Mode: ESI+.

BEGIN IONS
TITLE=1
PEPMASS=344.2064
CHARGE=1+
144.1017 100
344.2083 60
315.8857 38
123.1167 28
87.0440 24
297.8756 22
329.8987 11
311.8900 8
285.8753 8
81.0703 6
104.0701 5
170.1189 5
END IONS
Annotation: Best ion formula, uncertain: C17H30NO6+. (p = 0.50). RT 5.0 min.
Candidates for C17H29NO6 [M+H]+, with the chance of each: CC(=O)OCCN1C(C)(C)CC(OC(=O)CCC(=O)O)CC1(C)C (in silico) 0.13; other 0.87
Annotated peaks: m/z 81.0703 C6H9+; m/z 87.0440 C4H7O2+; m/z 104.0701 C4H10NO2+; m/z 123.1167 C9H15+; m/z 144.1017 C7H14NO2+; m/z 344.2083 C17H30NO6+ precursor

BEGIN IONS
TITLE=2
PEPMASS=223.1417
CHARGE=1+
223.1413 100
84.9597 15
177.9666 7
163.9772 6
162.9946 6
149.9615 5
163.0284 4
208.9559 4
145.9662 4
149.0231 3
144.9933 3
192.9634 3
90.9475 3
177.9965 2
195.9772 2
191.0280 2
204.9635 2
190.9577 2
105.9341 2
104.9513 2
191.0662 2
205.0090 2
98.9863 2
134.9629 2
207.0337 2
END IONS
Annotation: Best ion formula, uncertain: C10H20N2NaO2+. Another ion of the same compound would help confirm this. RT 6.0 min.

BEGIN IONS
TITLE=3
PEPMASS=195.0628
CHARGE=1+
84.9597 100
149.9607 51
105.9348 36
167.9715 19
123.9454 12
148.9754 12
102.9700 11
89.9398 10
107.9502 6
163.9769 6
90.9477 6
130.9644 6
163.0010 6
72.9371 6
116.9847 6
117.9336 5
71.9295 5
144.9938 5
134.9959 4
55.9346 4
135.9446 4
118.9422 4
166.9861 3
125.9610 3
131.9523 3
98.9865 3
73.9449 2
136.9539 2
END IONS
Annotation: Likely inorganic or metal-containing ion. (p = 0.80). RT 6.1 min.

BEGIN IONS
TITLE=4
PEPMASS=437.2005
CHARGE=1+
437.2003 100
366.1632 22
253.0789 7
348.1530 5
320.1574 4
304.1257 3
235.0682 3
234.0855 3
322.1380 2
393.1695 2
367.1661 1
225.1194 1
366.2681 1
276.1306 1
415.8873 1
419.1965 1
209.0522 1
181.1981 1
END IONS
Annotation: C18H30N4NaO7+; most likely C18H30N4O7 as [M+Na]+. No structure assigned. Likely class: Polypeptides. Another ion of the same compound would help confirm this. (p = 0.77). RT 6.3 min.
Annotated peaks: m/z 225.1194 C6H17N4O5+; m/z 234.0855 C9H13N3NaO3+; m/z 235.0682 C9H12N2NaO4+; m/z 253.0789 C9H14N2NaO5+; m/z 276.1306 C12H19N3NaO3+; m/z 304.1257 C13H19N3NaO4+; m/z 320.1574 C14H23N3NaO4+; m/z 322.1380 C15H23NaO6+•; m/z 348.1530 C15H23N3NaO5+ (loss of C3H7NO2); m/z 366.1632 C15H25N3NaO6+ (loss of C3H5NO); m/z 437.2003 C18H30N4NaO7+ precursor

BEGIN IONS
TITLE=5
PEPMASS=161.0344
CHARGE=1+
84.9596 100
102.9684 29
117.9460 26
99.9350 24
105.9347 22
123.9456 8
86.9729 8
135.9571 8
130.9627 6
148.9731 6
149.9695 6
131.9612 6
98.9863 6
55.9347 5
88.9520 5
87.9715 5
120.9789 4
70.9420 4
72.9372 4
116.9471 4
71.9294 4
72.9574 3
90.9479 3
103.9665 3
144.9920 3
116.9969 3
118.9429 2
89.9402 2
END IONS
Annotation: Likely inorganic or metal-containing ion. (p = 0.80). RT 6.5 min.

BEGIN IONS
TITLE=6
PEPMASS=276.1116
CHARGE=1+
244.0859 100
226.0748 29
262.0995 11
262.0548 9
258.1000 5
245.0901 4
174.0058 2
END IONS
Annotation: Mass differences fit CH4O to 244.0859. RT 7.2 min.

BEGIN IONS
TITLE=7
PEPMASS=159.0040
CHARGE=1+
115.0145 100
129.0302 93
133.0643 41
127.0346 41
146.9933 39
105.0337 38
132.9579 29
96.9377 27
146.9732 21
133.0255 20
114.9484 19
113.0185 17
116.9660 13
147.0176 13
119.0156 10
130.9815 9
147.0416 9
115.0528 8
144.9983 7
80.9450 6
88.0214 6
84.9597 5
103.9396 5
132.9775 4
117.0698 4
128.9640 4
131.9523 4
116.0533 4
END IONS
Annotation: Mass differences fit CO2 to 115.0145. RT 8.0 min.

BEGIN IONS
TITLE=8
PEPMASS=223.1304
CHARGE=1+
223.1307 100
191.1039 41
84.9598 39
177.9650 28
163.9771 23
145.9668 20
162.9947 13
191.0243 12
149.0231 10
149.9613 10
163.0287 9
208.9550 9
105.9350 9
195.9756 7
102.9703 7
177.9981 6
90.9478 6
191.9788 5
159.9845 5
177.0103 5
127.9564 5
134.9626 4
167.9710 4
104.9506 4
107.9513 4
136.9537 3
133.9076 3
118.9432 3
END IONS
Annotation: Best ion formula, uncertain: C11H20NaO3+. A better scan would help confirm this. RT 8.2 min.

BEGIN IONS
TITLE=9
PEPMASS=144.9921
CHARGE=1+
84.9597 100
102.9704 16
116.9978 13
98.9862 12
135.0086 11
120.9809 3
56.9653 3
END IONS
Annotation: Likely inorganic or metal-containing ion. (p = 0.80). RT 8.7 min.

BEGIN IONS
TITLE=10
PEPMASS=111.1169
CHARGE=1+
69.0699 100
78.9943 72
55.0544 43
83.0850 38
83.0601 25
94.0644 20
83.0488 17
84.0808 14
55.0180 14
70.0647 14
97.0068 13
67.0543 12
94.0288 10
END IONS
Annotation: Mass differences fit C2H4 to 83.0850, C3H6 to 69.0699, C4H8 to 55.0544. RT 9.2 min.

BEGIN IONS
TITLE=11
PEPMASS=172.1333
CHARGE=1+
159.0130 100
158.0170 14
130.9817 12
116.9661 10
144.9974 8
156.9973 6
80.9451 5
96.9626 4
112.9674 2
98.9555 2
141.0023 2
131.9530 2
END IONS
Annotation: Best ion formula, uncertain: C9H18NO2+. This spectrum alone may not be enough to confirm it. Much of the strong signal is not assigned to this ion. RT 9.2 min.

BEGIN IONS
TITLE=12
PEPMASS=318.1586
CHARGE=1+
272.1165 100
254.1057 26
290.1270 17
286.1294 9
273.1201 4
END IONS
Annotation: Mass differences fit C2H4 to 290.1270, C2H6O to 272.1165. RT 9.7 min.

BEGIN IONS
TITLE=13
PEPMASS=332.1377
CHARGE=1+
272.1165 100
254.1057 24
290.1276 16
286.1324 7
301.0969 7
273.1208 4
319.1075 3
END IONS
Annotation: Mass differences fit C2H2O to 290.1276, C2H4O2 to 272.1165. RT 9.8 min.

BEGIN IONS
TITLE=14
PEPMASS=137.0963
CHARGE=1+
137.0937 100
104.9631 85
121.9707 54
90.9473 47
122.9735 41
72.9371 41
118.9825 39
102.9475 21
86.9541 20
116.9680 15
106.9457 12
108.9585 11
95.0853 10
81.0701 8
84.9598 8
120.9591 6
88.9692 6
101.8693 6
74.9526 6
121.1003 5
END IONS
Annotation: Mass differences fit C2H2O to 95.0853. RT 10.5 min.

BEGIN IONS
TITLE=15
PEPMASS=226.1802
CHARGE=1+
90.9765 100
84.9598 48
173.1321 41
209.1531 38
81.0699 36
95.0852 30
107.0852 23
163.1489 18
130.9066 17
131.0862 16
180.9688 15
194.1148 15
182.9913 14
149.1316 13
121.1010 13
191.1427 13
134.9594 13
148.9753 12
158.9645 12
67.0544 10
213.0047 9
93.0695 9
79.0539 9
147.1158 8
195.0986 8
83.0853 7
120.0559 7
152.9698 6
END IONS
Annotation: The ion is C13H24NO2+. (p = 0.94). RT 11.3 min.
Annotated peaks: m/z 67.0544 C5H7+; m/z 79.0539 C6H7+; m/z 81.0699 C6H9+; m/z 83.0853 C6H11+; m/z 93.0695 C7H9+; m/z 95.0852 C7H11+; m/z 107.0852 C8H11+; m/z 121.1010 C9H13+; m/z 131.0862 C10H11+ (loss of C3H13NO2); m/z 147.1158 C11H15+ (loss of C2H9NO2); m/z 149.1316 C11H17+ (loss of C2H7NO2); m/z 163.1489 C12H19+ (loss of CH5NO2); m/z 173.1321 C13H17+ (loss of 2 H2O + NH3); m/z 191.1427 C13H19O+ (loss of H2O + NH3); m/z 209.1531 C13H21O2+ (loss of NH3)

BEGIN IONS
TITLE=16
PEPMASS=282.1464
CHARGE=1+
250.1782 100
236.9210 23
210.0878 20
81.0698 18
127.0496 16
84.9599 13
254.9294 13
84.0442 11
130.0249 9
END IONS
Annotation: The ion is C13H25KNO3+. Another ion of the same compound would help confirm this. RT 11.7 min.

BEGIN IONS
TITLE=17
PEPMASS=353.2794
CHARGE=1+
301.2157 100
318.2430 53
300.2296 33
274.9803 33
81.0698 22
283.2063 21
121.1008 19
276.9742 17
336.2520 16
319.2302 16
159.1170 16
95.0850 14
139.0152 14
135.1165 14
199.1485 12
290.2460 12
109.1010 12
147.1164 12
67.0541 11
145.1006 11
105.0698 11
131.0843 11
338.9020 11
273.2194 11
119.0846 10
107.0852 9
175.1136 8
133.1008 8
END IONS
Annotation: Mass differences fit NH3 to 336.2520, H2O + NH3 to 318.2430. RT 12.3 min.

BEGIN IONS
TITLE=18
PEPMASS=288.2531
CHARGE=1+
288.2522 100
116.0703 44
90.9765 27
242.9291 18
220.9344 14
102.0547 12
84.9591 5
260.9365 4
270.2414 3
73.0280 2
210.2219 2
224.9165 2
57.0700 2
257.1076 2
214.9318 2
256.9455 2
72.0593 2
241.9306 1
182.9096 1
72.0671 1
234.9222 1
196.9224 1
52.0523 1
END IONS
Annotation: Best ion formula, uncertain: C16H34NO3+. This spectrum alone may not be enough to confirm it. RT 12.5 min.

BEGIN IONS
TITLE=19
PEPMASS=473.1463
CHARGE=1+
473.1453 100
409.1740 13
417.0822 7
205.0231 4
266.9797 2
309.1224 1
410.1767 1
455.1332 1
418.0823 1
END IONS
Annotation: Candidate ion formulas, none certain: C19H32NaO8P2+ (81% of fragment height). RT 12.7 min.

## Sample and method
Source: Mus musculus
MS platform: Q Exactive HF
Run details: material: pancreatic islets
Data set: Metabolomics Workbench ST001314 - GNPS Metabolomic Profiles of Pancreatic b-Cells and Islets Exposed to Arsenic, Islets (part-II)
